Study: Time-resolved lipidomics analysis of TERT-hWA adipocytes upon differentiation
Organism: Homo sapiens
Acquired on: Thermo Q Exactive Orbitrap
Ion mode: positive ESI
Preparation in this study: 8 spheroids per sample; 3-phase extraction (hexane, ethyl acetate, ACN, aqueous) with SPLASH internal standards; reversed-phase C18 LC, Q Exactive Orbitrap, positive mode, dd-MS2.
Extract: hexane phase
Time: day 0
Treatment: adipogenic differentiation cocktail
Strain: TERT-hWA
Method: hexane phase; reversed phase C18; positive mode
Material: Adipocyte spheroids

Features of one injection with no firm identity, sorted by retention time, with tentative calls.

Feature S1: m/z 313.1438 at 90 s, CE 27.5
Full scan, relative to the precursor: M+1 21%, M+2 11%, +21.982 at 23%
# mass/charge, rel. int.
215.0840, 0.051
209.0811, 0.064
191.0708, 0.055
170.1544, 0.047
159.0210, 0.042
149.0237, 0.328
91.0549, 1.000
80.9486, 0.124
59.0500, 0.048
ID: [M+H]+ of C19H20O4; probably Benzyl butyl phthalate, CCCCOC(=O)c1ccccc1C(=O)OCc1ccccc1 or a near isomer. Class: Benzene and substituted derivatives.
Assigned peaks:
- 59.0500 = C3H7O+
- 91.0549 = C7H7+
- 149.0237 = C8H5O3+
- 191.0708 = C11H11O3+
- 209.0811 = C11H13O4+
Structure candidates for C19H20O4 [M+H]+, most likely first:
- Benzyl butyl phthalate, CCCCOC(=O)c1ccccc1C(=O)OCc1ccccc1: 0.82
- not listed: 0.18

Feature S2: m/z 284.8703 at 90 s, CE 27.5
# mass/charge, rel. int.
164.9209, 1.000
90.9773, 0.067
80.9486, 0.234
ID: Reads as inorganic or metal-containing ion. The spectrum may be mixed.

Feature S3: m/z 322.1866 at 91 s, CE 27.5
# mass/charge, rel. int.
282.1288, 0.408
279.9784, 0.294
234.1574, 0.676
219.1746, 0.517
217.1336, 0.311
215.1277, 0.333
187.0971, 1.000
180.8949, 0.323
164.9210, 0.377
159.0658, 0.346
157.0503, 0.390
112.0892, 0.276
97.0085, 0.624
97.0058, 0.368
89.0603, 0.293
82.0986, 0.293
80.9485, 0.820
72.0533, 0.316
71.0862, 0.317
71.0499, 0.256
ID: Ion formula probably C14H28NO7+. This spectrum alone may not be enough to confirm it. Much of the strong signal is not assigned to this ion. The spectrum may be mixed.

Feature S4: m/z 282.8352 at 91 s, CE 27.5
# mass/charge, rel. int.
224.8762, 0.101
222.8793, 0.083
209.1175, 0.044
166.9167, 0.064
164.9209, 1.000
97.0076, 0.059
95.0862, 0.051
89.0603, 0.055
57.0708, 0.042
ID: Reads as inorganic or metal-containing ion. The spectrum may be mixed.

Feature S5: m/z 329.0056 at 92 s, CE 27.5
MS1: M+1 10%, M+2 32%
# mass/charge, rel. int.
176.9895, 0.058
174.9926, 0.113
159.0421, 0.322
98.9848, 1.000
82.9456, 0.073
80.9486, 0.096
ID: Ion formula probably C9H19Cl3O4P+. The selected precursor is its M+2 isotope peak.

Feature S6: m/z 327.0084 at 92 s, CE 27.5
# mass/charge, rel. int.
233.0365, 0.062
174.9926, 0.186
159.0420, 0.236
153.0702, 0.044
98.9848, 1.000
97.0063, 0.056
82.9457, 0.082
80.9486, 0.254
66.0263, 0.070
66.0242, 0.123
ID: Ion formula probably C9H19Cl3O4P+. The spectrum may be mixed.

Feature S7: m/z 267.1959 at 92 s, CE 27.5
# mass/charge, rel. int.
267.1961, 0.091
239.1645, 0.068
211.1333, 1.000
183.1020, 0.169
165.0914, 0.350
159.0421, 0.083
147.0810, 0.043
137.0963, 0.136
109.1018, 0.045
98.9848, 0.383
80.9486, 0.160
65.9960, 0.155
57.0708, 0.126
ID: Ion C16H27O3+, likely [M+H]+ of C16H26O3; structure open. The spectrum may be mixed.
Assigned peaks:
- 57.0708 = C4H9+
- 109.1018 = C8H13+
- 137.0963 = C9H13O+
- 165.0914 = C10H13O2+
- 183.1020 = C10H15O3+ (loss of C6H12)
- 211.1333 = C12H19O3+ (loss of C4H8)
- 239.1645 = C14H23O3+ (loss of C2H4)
- 267.1961 = C16H27O3+ (precursor)

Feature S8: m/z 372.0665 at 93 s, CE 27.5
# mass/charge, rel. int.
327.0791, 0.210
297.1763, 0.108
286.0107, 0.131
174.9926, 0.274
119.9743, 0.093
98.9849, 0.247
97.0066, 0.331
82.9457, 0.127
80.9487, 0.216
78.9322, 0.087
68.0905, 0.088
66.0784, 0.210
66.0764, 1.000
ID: Reads as inorganic or metal-containing ion. This scan alone may not settle the call. The spectrum may be mixed.
